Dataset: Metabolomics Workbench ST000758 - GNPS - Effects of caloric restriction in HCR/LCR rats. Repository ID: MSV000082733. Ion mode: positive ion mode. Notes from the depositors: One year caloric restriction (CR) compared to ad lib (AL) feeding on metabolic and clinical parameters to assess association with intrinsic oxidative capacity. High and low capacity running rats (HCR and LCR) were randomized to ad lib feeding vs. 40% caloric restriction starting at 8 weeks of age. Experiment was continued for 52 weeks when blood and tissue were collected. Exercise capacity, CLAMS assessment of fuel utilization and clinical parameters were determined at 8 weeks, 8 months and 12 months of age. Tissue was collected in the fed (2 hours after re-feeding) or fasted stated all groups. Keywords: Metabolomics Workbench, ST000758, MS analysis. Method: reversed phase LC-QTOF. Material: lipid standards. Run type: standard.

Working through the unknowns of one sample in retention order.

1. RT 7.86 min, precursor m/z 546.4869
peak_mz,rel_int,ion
546.487,100,C35H64NO3+ (precursor)
473.397,87,C31H53O3+ loss of C4H11N
417.335,74,C27H45O3+
149.059,26,
529.462,19,C35H61O3+ loss of NH3
167.070,13,C9H11O3+
529.368,7,
251.274,6,C18H35+
107.050,6,C7H7O+
291.227,6,
-> C35H64NO3+; most likely C35H60O3 as [M+NH4]+. No structure assigned.
Ranked candidates for C35H60O3 [M+NH4]+: CCCCCCCCC=CCCCCCCCCOC(=O)CCc1cc(C(C)(C)C)c(O)c(C(C)(C)C)c1, p=47% | none of these, p=53%

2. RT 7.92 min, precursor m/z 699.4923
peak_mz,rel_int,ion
699.492,100,C37H73NaO8P+ (precursor)
601.516,25,C37H70NaO4+ loss of H3PO4
579.531,17,C35H72NaO4+
429.241,4,
682.572,3,
550.636,2,
601.560,2,
426.328,1,
639.323,1,
577.665,1,
-> C37H73NaO8P+; most likely C37H73O8P as [M+Na]+. No structure assigned. Likely class: Glycerophospholipids.

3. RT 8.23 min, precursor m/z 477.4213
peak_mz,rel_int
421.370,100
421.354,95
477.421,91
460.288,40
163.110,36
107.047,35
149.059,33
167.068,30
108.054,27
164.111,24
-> Ion formula probably C31H55O3+. What was isolated is the M+2 isotope of that ion.

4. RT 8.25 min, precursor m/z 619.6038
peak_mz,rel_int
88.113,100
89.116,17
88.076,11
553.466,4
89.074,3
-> Small ions: 88.113 C5H14N+, 88.076 C4H10NO+.

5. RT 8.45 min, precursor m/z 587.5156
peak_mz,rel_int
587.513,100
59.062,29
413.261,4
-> Composition C37H67N2O3+; not identified further. This ion alone may not settle the call.

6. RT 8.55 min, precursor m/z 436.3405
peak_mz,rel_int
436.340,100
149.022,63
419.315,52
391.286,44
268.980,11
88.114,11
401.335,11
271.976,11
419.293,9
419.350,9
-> Mass differences fit NH3 to 419.315.

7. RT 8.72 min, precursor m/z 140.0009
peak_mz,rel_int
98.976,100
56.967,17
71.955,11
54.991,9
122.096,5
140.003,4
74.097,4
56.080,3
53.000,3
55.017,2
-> Likely inorganic or metal-containing ion.

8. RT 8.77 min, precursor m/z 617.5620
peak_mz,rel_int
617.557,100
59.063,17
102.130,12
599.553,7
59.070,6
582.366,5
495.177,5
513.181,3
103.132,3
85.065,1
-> Mass differences fit H2O to 599.553. Small ions: 85.065 C5H9O+.

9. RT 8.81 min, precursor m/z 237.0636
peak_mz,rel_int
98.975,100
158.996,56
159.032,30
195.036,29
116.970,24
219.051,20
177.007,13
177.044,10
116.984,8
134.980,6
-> Tentative formulas, best first: C7H14N2O5P+ (42% of fragment height).

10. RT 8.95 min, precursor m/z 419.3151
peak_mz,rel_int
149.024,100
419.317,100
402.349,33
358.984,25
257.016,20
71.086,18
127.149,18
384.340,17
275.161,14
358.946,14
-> Composition C26H43O4+; not identified further.

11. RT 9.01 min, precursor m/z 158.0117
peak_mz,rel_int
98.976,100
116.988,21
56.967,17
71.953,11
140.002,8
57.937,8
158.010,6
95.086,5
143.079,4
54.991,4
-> Likely inorganic or metal-containing ion.

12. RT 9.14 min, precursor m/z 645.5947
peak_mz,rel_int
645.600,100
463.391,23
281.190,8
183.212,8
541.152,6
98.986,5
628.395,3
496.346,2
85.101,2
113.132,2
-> Small ions: 85.101 C6H13+. Tentative formulas, best first: C39H82O4P+ (55% of fragment height); C41H77N2O3+ (55% of fragment height).

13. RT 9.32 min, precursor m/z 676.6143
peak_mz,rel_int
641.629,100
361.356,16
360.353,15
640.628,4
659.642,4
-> Likely inorganic or metal-containing ion.

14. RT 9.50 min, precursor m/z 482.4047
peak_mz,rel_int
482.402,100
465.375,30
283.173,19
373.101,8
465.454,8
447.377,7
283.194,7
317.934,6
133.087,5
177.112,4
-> Ion formula probably C25H56NO7+. The call may need more than this one scan.

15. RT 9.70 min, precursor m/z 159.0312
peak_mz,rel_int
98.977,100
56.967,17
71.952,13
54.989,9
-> Likely inorganic or metal-containing ion.

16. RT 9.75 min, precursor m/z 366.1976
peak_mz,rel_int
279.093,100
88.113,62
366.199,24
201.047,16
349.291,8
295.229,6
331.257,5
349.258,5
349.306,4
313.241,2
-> Small ions: 88.113 C5H14N+. Tentative formulas, best first: C24H29ClN+ (52% of fragment height).

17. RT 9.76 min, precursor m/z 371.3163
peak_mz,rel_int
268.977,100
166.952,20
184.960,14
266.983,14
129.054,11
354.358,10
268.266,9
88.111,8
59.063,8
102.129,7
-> C22H43O4+; most likely C22H42O4 as [M+H]+. No structure assigned. Much of the strong signal is not assigned to this ion.

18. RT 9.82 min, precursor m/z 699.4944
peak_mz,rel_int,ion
699.493,100,C37H73NaO8P+ (precursor)
601.514,27,C37H70NaO4+ loss of H3PO4
579.536,21,
447.243,3,
682.509,1,
120.966,1,
429.237,1,
253.254,1,
664.631,1,
657.342,1,
-> Likely the lipid PA 34:0 (C37H73O8P, [M+Na]+). This ion alone may not settle the call.

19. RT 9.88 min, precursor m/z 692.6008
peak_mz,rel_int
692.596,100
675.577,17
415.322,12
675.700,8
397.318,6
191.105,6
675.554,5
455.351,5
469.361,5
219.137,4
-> Mass differences fit NH3 to 675.577.

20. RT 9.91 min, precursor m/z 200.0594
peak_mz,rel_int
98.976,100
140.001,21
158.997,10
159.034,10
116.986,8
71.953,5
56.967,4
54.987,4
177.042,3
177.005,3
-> Likely calcium adduct ion: CaC7H14NO3+.

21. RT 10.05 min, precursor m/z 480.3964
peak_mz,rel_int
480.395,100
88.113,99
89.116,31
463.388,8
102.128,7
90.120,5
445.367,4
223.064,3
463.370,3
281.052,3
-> Small ions: 102.128 C6H16N+, 88.113 C5H14N+.

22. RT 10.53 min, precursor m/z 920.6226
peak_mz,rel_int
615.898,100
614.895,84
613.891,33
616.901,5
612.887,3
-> Ion formula probably C48H91NO13P+. Much of the strong signal is not assigned to this ion.

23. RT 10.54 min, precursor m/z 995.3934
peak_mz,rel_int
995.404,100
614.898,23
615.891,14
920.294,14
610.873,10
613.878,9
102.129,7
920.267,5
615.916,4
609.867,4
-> Small ions: 102.129 C6H16N+.

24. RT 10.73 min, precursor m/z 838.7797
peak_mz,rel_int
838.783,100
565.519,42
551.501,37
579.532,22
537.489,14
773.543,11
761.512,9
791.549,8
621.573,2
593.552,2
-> Ion formula probably C52H102NO6+. What was isolated is the M+2 isotope of that ion.

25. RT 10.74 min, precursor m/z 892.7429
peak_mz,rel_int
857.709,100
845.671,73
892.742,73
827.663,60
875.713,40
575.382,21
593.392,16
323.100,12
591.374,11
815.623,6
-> Mass differences fit NH3 to 875.713, H2O + NH3 to 857.709.

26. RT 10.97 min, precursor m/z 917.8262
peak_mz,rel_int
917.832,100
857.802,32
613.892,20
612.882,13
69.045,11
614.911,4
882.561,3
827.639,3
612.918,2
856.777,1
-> Ion formula probably C57H109N2O6+. This ion alone may not settle the call.

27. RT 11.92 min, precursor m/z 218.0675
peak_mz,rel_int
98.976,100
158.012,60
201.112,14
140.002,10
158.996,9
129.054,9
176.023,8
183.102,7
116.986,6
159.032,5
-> Likely calcium adduct ion: CaC5H17NO4Na+.

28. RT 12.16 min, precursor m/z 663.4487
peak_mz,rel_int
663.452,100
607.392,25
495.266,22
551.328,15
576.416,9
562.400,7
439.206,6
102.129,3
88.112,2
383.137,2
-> Small ions: 102.129 C6H16N+, 88.112 C5H14N+.

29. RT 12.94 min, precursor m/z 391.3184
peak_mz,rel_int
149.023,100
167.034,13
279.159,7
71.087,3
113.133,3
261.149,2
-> Ion formula probably C25H43O3+. This scan alone may not settle the call.

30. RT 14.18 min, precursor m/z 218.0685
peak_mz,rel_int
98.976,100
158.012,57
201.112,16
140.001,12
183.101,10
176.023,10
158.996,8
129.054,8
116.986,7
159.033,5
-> Likely calcium adduct ion: CaC7H16NO4+.
